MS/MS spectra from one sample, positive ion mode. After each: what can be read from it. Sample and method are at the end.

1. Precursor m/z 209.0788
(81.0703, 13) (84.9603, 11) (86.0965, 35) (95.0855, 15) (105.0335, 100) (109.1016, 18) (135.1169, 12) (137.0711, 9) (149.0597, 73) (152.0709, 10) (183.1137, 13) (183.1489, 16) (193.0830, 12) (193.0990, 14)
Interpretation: By mass alone: 152.0709 C8H10NO2+, 109.1016 C8H13+, 95.0855 C7H11+, 81.0703 C6H9+. No formula scored well. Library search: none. Retention 46 s.

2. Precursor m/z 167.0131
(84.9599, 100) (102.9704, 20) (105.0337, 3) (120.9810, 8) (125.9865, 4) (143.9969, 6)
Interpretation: Likely inorganic or metal-containing ion. Estimated probability 0.80. Retention 43 s.

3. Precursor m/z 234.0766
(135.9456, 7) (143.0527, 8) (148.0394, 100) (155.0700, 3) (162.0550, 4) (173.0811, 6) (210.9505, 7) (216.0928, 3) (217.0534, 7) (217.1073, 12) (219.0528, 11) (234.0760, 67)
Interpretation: Ion formula probably C12H12NO4+. Estimated probability 0.64. Retention 41 s.
Peaks:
234.0760: C12H12NO4+ precursor
219.0528: C11H9NO4+•
162.0550: C9H8NO2+ (loss of C3H4O2)
148.0394: C8H6NO2+ (loss of C4H6O2)

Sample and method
Organism or sample type: Amycolatopsis
Instrument: Q-Exactive
Study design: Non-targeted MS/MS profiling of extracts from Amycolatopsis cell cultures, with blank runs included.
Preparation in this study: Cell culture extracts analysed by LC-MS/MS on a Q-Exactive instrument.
Method: Q-Exactive LC-MS/MS
Material: cell culture extract
Data set: Amycolatopsis Extracts
Keywords: Amycolatopsis, LC-MS/MS, extracts
Accession: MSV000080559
